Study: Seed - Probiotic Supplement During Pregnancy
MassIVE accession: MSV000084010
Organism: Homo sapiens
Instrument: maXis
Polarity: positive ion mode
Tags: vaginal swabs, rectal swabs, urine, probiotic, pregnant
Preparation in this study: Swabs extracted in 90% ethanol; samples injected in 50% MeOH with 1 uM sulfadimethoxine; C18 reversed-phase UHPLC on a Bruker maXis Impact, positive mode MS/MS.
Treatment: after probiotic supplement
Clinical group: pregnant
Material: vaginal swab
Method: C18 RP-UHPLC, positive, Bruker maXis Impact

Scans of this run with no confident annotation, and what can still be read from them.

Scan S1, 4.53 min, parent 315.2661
dominant, >50%: 212.203 [C13H26NO+]
intermediate, 10-50%: 105.035 [C7H5O+] 149.062 [C9H9O2+] 155.144 [C10H19O+] 213.207
minor, <10%: 150.064 156.148 158.929 214.214
Result: Tentatively 2-[3-(decanoylamino)propyl-dimethylazaniumyl]acetate, CCCCCCCCCC(=O)NCCC[N+](C)(C)CC(=O)[O-] (C17H34N2O3, [M+H]+).
Ranked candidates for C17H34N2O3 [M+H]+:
- 2-[3-(decanoylamino)propyl-dimethylazaniumyl]acetate, CCCCCCCCCC(=O)NCCC[N+](C)(C)CC(=O)[O-], p=51%
- other, p=49%

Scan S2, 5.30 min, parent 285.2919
dominant, >50%: 240.234 [C15H30NO+]
intermediate, 10-50%: 183.176 [C12H23O+] 241.236
minor, <10%: 95.089 109.104 285.292 [C17H37N2O+ precursor]
Result: Likely N-[3-(Dimethylamino)propyl]dodecanamide, CCCCCCCCCCCC(=O)NCCCN(C)C or a close isomer (C17H36N2O, [M+H]+). Likely class: Fatty Acyls.
Ranked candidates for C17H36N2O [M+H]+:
- N-[3-(Dimethylamino)propyl]dodecanamide, CCCCCCCCCCCC(=O)NCCCN(C)C, p=90%
- other, p=10%

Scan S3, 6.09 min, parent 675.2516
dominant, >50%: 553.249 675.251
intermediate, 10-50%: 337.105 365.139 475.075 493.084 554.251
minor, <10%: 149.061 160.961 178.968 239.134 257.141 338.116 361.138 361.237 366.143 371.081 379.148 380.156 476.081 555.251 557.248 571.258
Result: Candidate ion formulas, none certain: C25H43N2O19+, score 0.12.

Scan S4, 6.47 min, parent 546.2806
dominant, >50%: 184.075 208.000
intermediate, 10-50%: 120.968 339.291 363.289
minor, <10%: 83.088 88.040 [C3H6NO2+] 95.087 110.024 [C5H4NO2+] 111.120 121.102 125.001 135.117 173.020 185.077 189.990 209.002 247.246 289.255 337.108 340.295 361.271 459.251 544.297 544.340 546.276
Result: Ion C24H46NNaO9P+, likely [M+Na]+ of C24H46NO9P; structure open. Likely class: Glycerophospholipids.

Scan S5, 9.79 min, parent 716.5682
dominant, >50%: 264.270 [C18H34N+]
intermediate, 10-50%: 117.093 [C6H13O2+] 252.269 [C17H34N+] 265.275 282.280 [C18H36NO+] 380.245 [C21H34NO5+] 380.747 409.267 409.774 438.289 447.293 467.308 467.811 496.332 496.834 518.496 [C34H64NO2+] 519.500 [C38H63+] 525.353 525.854 536.505 [C34H66NO3+] 554.373 554.872 583.393
minor, <10%: 157.103 [C12H13+] 186.125 351.227 390.256 505.336 [C26H49O9+]
Result: Tentative composition C40H78NO9+.

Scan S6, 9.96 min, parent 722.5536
dominant, >50%: 722.554
minor, <10%: 90.979 [C3NaO2+] 117.092 [C6H13O2+] 262.253 331.197 381.250 [C18H37O8+] 409.283 [C20H41O8+] 438.289 [C22H41NNaO6+] 438.791 447.299 467.310 467.814 496.836 497.336 524.844 525.351 525.849 539.526 554.374 [C28H53NNaO8+] 554.872 557.529 563.368 720.552
Result: Likely the lipid HexCer 34:1;O2 (C40H77NO8, [M+Na]+). Another ion of the same compound would help confirm this.

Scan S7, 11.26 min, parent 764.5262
dominant, >50%: 764.525 [C43H75NO8P+ precursor]
minor, <10%: 467.312 [C23H48O7P+] 496.324 [C27H47NO5P+] 496.835 505.328 [C26H50O7P+] 621.416
Result: Tentative composition C43H75NO8P+. A better scan would help confirm this.
